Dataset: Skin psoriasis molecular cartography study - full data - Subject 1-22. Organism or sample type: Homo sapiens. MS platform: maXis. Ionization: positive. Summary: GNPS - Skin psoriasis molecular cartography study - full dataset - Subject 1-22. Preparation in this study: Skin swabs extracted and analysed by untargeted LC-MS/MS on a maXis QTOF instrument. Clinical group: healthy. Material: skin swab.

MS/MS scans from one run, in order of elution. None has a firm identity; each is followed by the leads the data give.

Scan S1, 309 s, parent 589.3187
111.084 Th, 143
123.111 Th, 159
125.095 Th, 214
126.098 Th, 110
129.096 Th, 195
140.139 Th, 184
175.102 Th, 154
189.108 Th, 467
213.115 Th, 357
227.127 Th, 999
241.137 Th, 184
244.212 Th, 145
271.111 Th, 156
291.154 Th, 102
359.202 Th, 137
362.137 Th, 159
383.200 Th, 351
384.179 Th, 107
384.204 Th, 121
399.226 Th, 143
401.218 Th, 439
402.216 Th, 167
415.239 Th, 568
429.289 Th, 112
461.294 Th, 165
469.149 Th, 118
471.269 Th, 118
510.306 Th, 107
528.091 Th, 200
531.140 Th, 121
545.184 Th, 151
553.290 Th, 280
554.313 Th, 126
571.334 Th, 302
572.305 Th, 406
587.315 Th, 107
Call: Ion formula C29H49O12+; adduct and structure open. A better scan would help confirm this. Much of the strong signal is not assigned to this ion.

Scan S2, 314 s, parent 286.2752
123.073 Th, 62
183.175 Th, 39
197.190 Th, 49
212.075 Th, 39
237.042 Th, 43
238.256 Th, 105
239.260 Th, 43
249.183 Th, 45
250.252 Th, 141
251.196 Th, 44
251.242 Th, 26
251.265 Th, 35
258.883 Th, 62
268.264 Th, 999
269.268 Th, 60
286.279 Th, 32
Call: Mass differences fit H2O to 268.264. Likely formula C17H35NO2 ([M+H]+, ion C17H36NO2+). A better scan would help confirm this.

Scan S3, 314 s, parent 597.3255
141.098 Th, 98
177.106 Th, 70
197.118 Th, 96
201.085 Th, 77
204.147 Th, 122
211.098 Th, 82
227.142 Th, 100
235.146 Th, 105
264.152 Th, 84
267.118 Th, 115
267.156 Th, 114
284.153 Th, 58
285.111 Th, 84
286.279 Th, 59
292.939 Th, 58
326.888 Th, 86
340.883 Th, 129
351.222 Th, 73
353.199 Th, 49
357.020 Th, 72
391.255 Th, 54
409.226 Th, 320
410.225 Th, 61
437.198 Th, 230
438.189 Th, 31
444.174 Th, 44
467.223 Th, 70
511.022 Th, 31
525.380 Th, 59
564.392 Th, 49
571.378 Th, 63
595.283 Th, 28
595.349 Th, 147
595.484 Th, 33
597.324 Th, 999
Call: Tentative composition C29H50NaO11+. A better scan would help confirm this.

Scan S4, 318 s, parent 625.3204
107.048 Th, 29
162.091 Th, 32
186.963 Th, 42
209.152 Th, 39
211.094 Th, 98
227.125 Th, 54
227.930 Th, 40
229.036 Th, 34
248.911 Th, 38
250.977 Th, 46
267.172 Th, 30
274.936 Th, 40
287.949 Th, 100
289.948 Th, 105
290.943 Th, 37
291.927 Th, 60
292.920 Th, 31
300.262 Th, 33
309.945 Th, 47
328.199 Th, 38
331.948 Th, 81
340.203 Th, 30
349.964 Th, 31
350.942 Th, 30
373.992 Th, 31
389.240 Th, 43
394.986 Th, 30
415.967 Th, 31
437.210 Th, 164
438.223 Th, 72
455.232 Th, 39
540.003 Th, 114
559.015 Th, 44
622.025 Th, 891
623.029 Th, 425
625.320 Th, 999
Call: Tentative composition C30H50NaO12+. A better scan would help confirm this. Much of the strong signal is not assigned to this ion.

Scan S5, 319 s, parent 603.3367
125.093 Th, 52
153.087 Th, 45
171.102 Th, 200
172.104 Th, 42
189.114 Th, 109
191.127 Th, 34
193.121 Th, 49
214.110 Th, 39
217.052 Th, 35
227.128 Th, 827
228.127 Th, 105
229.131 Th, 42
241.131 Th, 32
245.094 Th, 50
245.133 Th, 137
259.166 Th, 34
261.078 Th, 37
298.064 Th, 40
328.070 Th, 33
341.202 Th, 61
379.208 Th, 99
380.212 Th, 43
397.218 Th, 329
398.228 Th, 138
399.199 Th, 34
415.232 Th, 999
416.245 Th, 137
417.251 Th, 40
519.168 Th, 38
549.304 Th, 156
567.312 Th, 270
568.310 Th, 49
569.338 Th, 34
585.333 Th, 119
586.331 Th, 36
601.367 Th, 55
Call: Mass differences fit 3 H2O to 549.304. Fragments: 567.312 C30H47O10+, 415.232 C21H35O8+, 227.128 C12H19O4+. Tentative composition C30H51O12+.

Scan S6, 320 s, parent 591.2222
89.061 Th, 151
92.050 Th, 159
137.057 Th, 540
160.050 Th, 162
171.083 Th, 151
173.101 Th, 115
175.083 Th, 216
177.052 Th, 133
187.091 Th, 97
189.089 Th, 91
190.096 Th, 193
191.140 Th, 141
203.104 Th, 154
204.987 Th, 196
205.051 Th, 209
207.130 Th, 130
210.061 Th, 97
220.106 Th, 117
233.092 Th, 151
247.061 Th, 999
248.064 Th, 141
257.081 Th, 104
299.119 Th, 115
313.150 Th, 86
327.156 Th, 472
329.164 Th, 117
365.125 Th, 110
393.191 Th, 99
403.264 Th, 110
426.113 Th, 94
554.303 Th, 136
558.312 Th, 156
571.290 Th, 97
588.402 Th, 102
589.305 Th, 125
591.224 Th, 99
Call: Small ions: 92.050 C6H6N+, 89.061 C4H9O2+. Formula: undetermined. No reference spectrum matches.

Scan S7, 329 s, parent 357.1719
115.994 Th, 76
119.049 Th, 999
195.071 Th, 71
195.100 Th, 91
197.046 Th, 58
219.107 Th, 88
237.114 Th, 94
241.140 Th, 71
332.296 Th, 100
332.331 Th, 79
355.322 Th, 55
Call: Tentative composition C21H25O5+. A better scan would help confirm this.

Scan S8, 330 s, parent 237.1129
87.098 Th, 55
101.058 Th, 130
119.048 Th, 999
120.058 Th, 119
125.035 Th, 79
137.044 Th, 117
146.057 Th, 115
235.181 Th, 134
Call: Ion formula C13H17O4+; adduct and structure open. A better scan would help confirm this.

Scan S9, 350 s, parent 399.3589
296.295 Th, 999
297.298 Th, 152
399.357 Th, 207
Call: [M+H]+ of C23H46N2O3; probably pendecamaine, CCCCCCCCCCCCCCCC(=O)NCCC[N+](C)(C)CC(=O)[O-] or a near isomer.
Candidates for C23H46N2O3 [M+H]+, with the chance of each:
pendecamaine, CCCCCCCCCCCCCCCC(=O)NCCC[N+](C)(C)CC(=O)[O-], p=80%
none of these, p=20%

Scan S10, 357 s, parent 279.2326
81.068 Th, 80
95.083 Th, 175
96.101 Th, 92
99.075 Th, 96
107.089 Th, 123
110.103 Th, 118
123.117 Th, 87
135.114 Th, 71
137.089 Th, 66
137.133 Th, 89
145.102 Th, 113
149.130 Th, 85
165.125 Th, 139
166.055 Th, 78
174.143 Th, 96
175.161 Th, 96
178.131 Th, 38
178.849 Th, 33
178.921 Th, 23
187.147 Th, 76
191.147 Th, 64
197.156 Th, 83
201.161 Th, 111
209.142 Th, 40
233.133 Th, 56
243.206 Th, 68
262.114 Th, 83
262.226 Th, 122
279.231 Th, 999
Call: Ion formula C18H31O2+; adduct and structure open. A better scan would help confirm this.

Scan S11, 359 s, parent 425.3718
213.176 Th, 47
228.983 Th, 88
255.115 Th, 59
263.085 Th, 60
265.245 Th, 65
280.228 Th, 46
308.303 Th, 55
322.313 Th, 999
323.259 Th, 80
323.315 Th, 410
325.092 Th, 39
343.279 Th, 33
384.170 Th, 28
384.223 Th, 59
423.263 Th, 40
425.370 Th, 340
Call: Tentative composition C25H49N2O3+. A better scan would help confirm this.

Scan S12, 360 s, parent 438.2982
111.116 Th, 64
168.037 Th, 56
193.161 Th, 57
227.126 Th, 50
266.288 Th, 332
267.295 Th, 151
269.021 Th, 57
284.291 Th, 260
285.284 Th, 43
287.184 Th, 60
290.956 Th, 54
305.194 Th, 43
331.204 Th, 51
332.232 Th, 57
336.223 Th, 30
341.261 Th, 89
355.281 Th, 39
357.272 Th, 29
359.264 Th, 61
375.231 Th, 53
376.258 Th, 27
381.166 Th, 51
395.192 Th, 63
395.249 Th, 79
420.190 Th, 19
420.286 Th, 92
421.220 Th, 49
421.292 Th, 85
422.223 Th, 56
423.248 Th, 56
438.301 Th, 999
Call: Mass differences fit H2O to 420.286. Small ions: 111.116 C8H15+. Formula: undetermined. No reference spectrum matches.

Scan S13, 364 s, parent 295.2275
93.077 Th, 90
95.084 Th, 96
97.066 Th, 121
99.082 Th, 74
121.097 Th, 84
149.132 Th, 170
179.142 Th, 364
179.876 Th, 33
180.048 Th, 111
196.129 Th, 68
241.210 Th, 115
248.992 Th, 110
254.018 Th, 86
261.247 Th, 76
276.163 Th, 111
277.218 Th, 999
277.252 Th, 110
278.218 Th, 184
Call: Mass differences fit H2O to 277.218. Fragment formulas: 179.142 C12H19O+, 149.132 C11H17+, 95.084 C7H11+. Ion formula C18H31O3+; adduct and structure open.

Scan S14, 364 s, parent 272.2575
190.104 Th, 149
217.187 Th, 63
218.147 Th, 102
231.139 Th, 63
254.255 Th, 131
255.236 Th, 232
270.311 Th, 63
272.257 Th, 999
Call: Ion formula C16H34NO2+; adduct and structure open.

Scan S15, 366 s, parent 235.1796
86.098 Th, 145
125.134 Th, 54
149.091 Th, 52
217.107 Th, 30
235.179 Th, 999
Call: Tentative composition C14H23N2O+. A better scan would help confirm this.

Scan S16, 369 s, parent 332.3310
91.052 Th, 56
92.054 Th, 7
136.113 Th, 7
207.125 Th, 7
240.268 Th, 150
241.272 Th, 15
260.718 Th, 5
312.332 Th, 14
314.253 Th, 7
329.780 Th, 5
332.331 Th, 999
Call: [M]+ of C23H42N: Benzyl-dimethyl-tetradecylammonium, CCCCCCCCCCCCCC[N+](C)(C)Cc1ccccc1, or an isomer much like it. A better scan would help confirm this.
Candidates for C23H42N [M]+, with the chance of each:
Benzyl-dimethyl-tetradecylammonium, CCCCCCCCCCCCCC[N+](C)(C)Cc1ccccc1, p=39%
none of these, p=61%
